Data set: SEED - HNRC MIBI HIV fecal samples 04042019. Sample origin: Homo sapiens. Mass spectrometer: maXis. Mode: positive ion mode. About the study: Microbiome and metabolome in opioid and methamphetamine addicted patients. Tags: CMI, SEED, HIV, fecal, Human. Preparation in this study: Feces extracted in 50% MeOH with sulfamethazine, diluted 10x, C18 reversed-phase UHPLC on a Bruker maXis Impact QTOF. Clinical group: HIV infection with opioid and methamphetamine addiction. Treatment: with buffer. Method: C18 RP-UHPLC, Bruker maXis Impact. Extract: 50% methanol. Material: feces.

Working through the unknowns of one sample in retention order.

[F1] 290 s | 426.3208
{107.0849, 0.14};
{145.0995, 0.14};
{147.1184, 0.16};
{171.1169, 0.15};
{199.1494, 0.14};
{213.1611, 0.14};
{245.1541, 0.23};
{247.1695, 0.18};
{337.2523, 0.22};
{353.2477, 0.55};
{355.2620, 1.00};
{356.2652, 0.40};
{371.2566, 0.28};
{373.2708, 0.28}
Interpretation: Ion formula C24H44NO5+; adduct and structure open. Some main peaks are unassigned, so the spectrum may be mixed.

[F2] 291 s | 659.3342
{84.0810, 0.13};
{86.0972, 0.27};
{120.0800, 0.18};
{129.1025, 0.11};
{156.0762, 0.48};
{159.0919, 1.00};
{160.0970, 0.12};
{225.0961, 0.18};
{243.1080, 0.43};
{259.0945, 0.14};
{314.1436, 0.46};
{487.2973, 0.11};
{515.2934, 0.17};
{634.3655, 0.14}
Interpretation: Low-mass fragments fit 159.0919 C10H11N2+, 129.1025 C6H13N2O+, 84.0810 C5H10N+.

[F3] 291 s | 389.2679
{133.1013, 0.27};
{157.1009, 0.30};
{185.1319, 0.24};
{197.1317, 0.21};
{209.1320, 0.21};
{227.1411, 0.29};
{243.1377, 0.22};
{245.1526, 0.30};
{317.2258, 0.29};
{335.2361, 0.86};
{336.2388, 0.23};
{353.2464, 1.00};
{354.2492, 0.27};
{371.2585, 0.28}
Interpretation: Ion formula C24H37O4+; adduct and structure open. Possibly formed in the source.
Peak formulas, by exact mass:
  m/z 133.1013 C10H13+
  m/z 157.1009 C12H13+
  m/z 185.1319 C14H17+
  m/z 209.1320 C16H17+
  m/z 243.1377 C16H19O2+
  m/z 317.2258 C24H29+ loss of H8O4
  m/z 371.2585 C24H35O3+ loss of H2O

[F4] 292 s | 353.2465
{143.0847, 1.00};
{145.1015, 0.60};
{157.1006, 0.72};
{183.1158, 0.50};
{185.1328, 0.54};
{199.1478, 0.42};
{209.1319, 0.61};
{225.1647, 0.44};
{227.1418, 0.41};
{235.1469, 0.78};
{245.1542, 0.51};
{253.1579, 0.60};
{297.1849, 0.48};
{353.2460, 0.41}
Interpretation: Ion formula C24H33O2+; adduct and structure open. Possibly formed in the source.

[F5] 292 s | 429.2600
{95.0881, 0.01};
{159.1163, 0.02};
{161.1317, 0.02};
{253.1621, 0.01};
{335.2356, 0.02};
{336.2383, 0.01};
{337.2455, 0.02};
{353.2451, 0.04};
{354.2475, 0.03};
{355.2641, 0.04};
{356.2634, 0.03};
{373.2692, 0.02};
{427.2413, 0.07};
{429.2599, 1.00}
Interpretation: Ion formula probably C24H38NaO5+. A better scan would help confirm this.

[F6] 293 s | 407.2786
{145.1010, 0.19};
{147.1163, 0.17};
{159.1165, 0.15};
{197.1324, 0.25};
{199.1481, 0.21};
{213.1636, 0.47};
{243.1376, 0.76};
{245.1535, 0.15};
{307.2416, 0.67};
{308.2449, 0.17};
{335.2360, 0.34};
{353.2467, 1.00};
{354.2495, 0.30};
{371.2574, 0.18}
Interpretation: Ion formula C24H39O5+; adduct and structure open. Possibly formed in the source.

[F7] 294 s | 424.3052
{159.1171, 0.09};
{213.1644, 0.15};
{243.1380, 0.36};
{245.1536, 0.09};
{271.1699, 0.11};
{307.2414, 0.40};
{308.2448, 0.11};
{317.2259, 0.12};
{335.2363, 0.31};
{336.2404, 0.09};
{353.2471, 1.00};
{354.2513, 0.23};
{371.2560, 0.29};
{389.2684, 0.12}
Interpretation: Likely 3-alpha-7-beta-12-keto, CC(CCC(=O)O)C1CCC2C3C(O)CC4CC(O)CCC4(C)C3CC(=O)C12C (C24H38O5, [M+NH4]+).
Chance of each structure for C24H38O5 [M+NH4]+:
  3-alpha-7-beta-12-keto, CC(CCC(=O)O)C1CCC2C3C(O)CC4CC(O)CCC4(C)C3CC(=O)C12C: 79%
  something else: 21%
Peak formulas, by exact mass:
  m/z 159.1171 C12H15+
  m/z 213.1644 C16H21+
  m/z 307.2414 C23H31+
  m/z 335.2363 C24H31O+ loss of H11NO4
  m/z 353.2471 C24H33O2+ loss of H9NO3
  m/z 389.2684 C24H37O4+ loss of H2O + NH3

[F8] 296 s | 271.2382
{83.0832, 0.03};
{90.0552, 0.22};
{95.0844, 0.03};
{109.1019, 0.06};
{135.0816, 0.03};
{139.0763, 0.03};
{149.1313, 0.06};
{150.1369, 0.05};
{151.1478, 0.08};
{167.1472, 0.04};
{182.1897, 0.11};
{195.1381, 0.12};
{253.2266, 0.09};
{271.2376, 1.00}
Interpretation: Ion formula probably C15H31N2O2+.
Peak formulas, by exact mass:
  m/z 90.0552 C3H8NO2+
  m/z 109.1019 C8H13+
  m/z 135.0816 C9H11O+
  m/z 139.0763 C8H11O2+
  m/z 151.1478 C11H19+
  m/z 182.1897 C12H24N+ loss of C3H7NO2
  m/z 271.2376 precursor
